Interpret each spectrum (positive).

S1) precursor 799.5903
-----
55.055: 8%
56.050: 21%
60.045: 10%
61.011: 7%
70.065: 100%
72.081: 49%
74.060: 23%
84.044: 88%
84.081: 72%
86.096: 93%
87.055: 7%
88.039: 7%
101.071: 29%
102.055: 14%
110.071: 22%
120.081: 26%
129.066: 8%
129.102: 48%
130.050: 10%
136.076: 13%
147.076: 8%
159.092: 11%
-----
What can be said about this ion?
Fragments with one fitting formula: 159.092 C10H11N2+, 147.076 C5H11N2O3+, 136.076 C8H10NO+, 130.050 C5H8NO3+, 129.102 C6H13N2O+, 129.066 C5H9N2O2+, 120.081 C8H10N+, 110.071 C5H8N3+, 102.055 C4H8NO2+, 101.071 C4H9N2O+, 88.039 C3H6NO2+, 87.055 C3H7N2O+, 86.096 C5H12N+, 84.081 C5H10N+, 84.044 C4H6NO+, 74.060 C3H8NO+, 72.081 C4H10N+, 70.065 C4H8N+, 60.045 C2H6NO+, 56.050 C3H6N+, 55.055 C4H7+. Possible markers: 120.081 (phenylalanine immonium), 110.071 (histidine immonium), 86.096 (leucine or isoleucine immonium). Retention 5.4 min.

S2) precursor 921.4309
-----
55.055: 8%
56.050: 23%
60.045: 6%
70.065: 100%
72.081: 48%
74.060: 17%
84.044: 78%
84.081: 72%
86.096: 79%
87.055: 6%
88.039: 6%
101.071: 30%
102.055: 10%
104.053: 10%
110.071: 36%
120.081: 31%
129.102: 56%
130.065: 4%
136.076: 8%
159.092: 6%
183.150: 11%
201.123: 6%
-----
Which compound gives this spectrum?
Fragments with one fitting formula: 159.092 C10H11N2+, 136.076 C8H10NO+, 129.102 C6H13N2O+, 120.081 C8H10N+, 110.071 C5H8N3+, 102.055 C4H8NO2+, 101.071 C4H9N2O+, 88.039 C3H6NO2+, 87.055 C3H7N2O+, 86.096 C5H12N+, 84.081 C5H10N+, 84.044 C4H6NO+, 74.060 C3H8NO+, 72.081 C4H10N+, 70.065 C4H8N+, 60.045 C2H6NO+, 56.050 C3H6N+, 55.055 C4H7+. Possible markers: 120.081 (phenylalanine immonium), 110.071 (histidine immonium), 86.096 (leucine or isoleucine immonium). Retention 5.5 min.

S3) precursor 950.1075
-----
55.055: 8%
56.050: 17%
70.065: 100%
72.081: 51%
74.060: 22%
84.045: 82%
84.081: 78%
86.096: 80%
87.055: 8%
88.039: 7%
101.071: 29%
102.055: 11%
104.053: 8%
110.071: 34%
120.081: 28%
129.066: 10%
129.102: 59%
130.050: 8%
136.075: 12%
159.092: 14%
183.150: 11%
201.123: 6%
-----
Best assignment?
Fragments with one fitting formula: 159.092 C10H11N2+, 136.075 C8H10NO+, 130.050 C5H8NO3+, 129.102 C6H13N2O+, 129.066 C5H9N2O2+, 120.081 C8H10N+, 110.071 C5H8N3+, 102.055 C4H8NO2+, 101.071 C4H9N2O+, 88.039 C3H6NO2+, 87.055 C3H7N2O+, 86.096 C5H12N+, 84.081 C5H10N+, 84.045 C4H6NO+, 74.060 C3H8NO+, 72.081 C4H10N+, 70.065 C4H8N+, 56.050 C3H6N+, 55.055 C4H7+. Possible markers: 120.081 (phenylalanine immonium), 110.071 (histidine immonium), 86.096 (leucine or isoleucine immonium). Retention 5.3 min.

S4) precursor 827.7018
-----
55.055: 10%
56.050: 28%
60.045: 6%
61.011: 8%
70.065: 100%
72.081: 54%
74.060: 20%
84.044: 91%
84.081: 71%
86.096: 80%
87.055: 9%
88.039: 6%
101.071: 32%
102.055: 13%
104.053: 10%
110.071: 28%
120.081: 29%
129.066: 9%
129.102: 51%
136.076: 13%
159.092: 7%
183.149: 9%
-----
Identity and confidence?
Fragments with one fitting formula: 159.092 C10H11N2+, 136.076 C8H10NO+, 129.102 C6H13N2O+, 129.066 C5H9N2O2+, 120.081 C8H10N+, 110.071 C5H8N3+, 102.055 C4H8NO2+, 101.071 C4H9N2O+, 88.039 C3H6NO2+, 87.055 C3H7N2O+, 86.096 C5H12N+, 84.081 C5H10N+, 84.044 C4H6NO+, 74.060 C3H8NO+, 72.081 C4H10N+, 70.065 C4H8N+, 60.045 C2H6NO+, 56.050 C3H6N+, 55.055 C4H7+. Possible markers: 120.081 (phenylalanine immonium), 110.071 (histidine immonium), 86.096 (leucine or isoleucine immonium). Retention 5.5 min.

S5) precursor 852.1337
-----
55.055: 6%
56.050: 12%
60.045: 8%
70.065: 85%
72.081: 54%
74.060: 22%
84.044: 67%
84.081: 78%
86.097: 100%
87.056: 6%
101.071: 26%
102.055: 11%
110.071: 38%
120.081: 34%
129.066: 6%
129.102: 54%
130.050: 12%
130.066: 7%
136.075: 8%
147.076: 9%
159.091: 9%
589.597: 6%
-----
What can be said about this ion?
Fragments with one fitting formula: 159.091 C10H11N2+, 147.076 C5H11N2O3+, 130.066 C9H8N+, 130.050 C5H8NO3+, 129.102 C6H13N2O+, 129.066 C5H9N2O2+, 120.081 C8H10N+, 110.071 C5H8N3+, 102.055 C4H8NO2+, 101.071 C4H9N2O+, 87.056 C3H7N2O+, 86.097 C5H12N+, 84.081 C5H10N+, 84.044 C4H6NO+, 74.060 C3H8NO+, 72.081 C4H10N+, 70.065 C4H8N+, 60.045 C2H6NO+, 56.050 C3H6N+, 55.055 C4H7+. Possible markers: 120.081 (phenylalanine immonium), 110.071 (histidine immonium), 86.097 (leucine or isoleucine immonium). Retention 5.1 min.

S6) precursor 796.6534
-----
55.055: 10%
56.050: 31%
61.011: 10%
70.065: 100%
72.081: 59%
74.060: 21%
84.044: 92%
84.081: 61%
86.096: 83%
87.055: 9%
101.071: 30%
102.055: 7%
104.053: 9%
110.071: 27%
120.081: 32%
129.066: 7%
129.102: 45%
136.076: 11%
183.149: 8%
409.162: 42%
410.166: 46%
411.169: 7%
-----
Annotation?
Fragments with one fitting formula: 136.076 C8H10NO+, 129.102 C6H13N2O+, 129.066 C5H9N2O2+, 120.081 C8H10N+, 110.071 C5H8N3+, 102.055 C4H8NO2+, 101.071 C4H9N2O+, 87.055 C3H7N2O+, 86.096 C5H12N+, 84.081 C5H10N+, 84.044 C4H6NO+, 74.060 C3H8NO+, 72.081 C4H10N+, 70.065 C4H8N+, 56.050 C3H6N+, 55.055 C4H7+. Possible markers: 120.081 (phenylalanine immonium), 110.071 (histidine immonium), 86.096 (leucine or isoleucine immonium). Retention 5.3 min.

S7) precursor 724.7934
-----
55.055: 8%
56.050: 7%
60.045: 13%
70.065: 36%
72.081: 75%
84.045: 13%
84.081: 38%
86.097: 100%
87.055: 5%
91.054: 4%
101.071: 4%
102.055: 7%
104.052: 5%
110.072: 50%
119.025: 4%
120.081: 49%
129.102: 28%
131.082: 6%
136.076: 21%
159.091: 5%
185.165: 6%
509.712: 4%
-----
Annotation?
Fragments with one fitting formula: 136.076 C8H10NO+, 129.102 C6H13N2O+, 120.081 C8H10N+, 110.072 C5H8N3+, 102.055 C4H8NO2+, 86.097 C5H12N+, 84.081 C5H10N+, 84.045 C4H6NO+, 72.081 C4H10N+, 70.065 C4H8N+, 60.045 C2H6NO+, 56.050 C3H6N+, 55.055 C4H7+. Possible markers: 136.076 (tyrosine immonium), 120.081 (phenylalanine immonium), 110.072 (histidine immonium). Retention 4.8 min.

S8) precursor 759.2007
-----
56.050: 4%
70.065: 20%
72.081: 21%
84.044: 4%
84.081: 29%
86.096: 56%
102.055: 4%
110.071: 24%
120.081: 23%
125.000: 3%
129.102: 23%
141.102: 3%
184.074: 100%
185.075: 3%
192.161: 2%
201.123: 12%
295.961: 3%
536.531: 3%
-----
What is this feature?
Fragments with one fitting formula: 129.102 C6H13N2O+, 120.081 C8H10N+, 110.071 C5H8N3+, 86.096 C5H12N+, 84.081 C5H10N+, 72.081 C4H10N+, 70.065 C4H8N+. Possible markers: 120.081 (phenylalanine immonium), 110.071 (histidine immonium), 84.081 (lysine or pipecolate immonium). Retention 4.9 min.

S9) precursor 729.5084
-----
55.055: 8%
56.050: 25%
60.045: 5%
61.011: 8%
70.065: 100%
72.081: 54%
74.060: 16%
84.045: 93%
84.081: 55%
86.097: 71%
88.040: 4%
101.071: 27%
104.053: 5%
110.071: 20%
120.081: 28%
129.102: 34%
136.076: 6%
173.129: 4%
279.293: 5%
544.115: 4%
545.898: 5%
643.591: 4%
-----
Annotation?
Fragments with one fitting formula: 136.076 C8H10NO+, 129.102 C6H13N2O+, 120.081 C8H10N+, 110.071 C5H8N3+, 101.071 C4H9N2O+, 86.097 C5H12N+, 84.081 C5H10N+, 84.045 C4H6NO+, 74.060 C3H8NO+, 72.081 C4H10N+, 70.065 C4H8N+, 56.050 C3H6N+, 55.055 C4H7+. Possible markers: 120.081 (phenylalanine immonium), 110.071 (histidine immonium), 86.097 (leucine or isoleucine immonium). Retention 5.2 min.

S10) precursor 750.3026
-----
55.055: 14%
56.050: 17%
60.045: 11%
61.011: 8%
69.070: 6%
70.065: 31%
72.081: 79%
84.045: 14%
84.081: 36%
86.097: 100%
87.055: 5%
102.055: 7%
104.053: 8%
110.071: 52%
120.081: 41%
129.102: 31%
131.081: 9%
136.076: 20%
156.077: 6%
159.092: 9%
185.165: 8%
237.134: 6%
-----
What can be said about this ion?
Fragments with one fitting formula: 159.092 C10H11N2+, 156.077 C6H10N3O2+, 136.076 C8H10NO+, 131.081 C5H11N2O2+, 129.102 C6H13N2O+, 120.081 C8H10N+, 110.071 C5H8N3+, 102.055 C4H8NO2+, 87.055 C3H7N2O+, 86.097 C5H12N+, 84.081 C5H10N+, 84.045 C4H6NO+, 72.081 C4H10N+, 70.065 C4H8N+, 69.070 C5H9+, 60.045 C2H6NO+, 56.050 C3H6N+, 55.055 C4H7+. Possible markers: 136.076 (tyrosine immonium), 120.081 (phenylalanine immonium), 110.071 (histidine immonium). Retention 4.7 min.

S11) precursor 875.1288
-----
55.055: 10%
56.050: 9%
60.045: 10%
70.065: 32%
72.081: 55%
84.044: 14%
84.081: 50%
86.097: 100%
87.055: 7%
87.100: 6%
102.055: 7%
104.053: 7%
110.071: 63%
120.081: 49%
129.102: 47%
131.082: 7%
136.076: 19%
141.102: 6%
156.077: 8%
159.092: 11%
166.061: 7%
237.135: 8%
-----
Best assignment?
Fragments with one fitting formula: 159.092 C10H11N2+, 156.077 C6H10N3O2+, 141.102 C7H13N2O+, 136.076 C8H10NO+, 131.082 C5H11N2O2+, 129.102 C6H13N2O+, 120.081 C8H10N+, 110.071 C5H8N3+, 102.055 C4H8NO2+, 87.055 C3H7N2O+, 86.097 C5H12N+, 84.081 C5H10N+, 84.044 C4H6NO+, 72.081 C4H10N+, 70.065 C4H8N+, 60.045 C2H6NO+, 56.050 C3H6N+, 55.055 C4H7+. Possible markers: 136.076 (tyrosine immonium), 120.081 (phenylalanine immonium), 110.071 (histidine immonium). Retention 4.7 min.

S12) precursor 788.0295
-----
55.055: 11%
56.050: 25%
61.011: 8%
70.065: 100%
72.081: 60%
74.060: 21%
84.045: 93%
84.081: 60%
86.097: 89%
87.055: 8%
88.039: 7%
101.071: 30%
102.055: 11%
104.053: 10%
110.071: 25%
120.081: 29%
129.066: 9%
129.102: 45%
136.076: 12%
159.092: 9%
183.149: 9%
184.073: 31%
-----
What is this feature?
Fragments with one fitting formula: 159.092 C10H11N2+, 136.076 C8H10NO+, 129.102 C6H13N2O+, 129.066 C5H9N2O2+, 120.081 C8H10N+, 110.071 C5H8N3+, 102.055 C4H8NO2+, 101.071 C4H9N2O+, 88.039 C3H6NO2+, 87.055 C3H7N2O+, 86.097 C5H12N+, 84.081 C5H10N+, 84.045 C4H6NO+, 74.060 C3H8NO+, 72.081 C4H10N+, 70.065 C4H8N+, 56.050 C3H6N+, 55.055 C4H7+. Possible markers: 120.081 (phenylalanine immonium), 110.071 (histidine immonium), 84.081 (lysine or pipecolate immonium). Retention 5.2 min.

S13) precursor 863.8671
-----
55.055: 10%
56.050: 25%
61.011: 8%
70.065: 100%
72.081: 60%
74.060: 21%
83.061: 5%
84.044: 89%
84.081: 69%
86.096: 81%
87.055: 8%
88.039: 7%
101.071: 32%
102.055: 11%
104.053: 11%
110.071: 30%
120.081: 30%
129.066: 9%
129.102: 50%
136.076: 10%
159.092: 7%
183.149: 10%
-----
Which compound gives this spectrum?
Fragments with one fitting formula: 159.092 C10H11N2+, 136.076 C8H10NO+, 129.102 C6H13N2O+, 129.066 C5H9N2O2+, 120.081 C8H10N+, 110.071 C5H8N3+, 102.055 C4H8NO2+, 101.071 C4H9N2O+, 88.039 C3H6NO2+, 87.055 C3H7N2O+, 86.096 C5H12N+, 84.081 C5H10N+, 84.044 C4H6NO+, 83.061 C4H7N2+, 74.060 C3H8NO+, 72.081 C4H10N+, 70.065 C4H8N+, 56.050 C3H6N+, 55.055 C4H7+. Possible markers: 120.081 (phenylalanine immonium), 110.071 (histidine immonium), 86.096 (leucine or isoleucine immonium). Retention 5.3 min.

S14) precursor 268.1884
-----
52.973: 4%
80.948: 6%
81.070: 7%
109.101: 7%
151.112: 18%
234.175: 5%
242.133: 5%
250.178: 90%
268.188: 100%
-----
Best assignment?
Neutral losses: H2O to 250.178. Formula candidates: C13H27NNaO3+ (score 0.25, explains 68%). Retention 4.7 min.

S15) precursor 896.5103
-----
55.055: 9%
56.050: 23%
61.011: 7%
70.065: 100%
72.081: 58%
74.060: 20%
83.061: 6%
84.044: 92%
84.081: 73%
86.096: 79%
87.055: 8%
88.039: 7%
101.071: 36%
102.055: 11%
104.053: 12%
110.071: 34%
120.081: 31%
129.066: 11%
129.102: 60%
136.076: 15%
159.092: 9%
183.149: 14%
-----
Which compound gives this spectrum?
Fragments with one fitting formula: 159.092 C10H11N2+, 136.076 C8H10NO+, 129.102 C6H13N2O+, 129.066 C5H9N2O2+, 120.081 C8H10N+, 110.071 C5H8N3+, 102.055 C4H8NO2+, 101.071 C4H9N2O+, 88.039 C3H6NO2+, 87.055 C3H7N2O+, 86.096 C5H12N+, 84.081 C5H10N+, 84.044 C4H6NO+, 83.061 C4H7N2+, 74.060 C3H8NO+, 72.081 C4H10N+, 70.065 C4H8N+, 56.050 C3H6N+, 55.055 C4H7+. Possible markers: 120.081 (phenylalanine immonium), 110.071 (histidine immonium), 86.096 (leucine or isoleucine immonium). Retention 5.5 min.
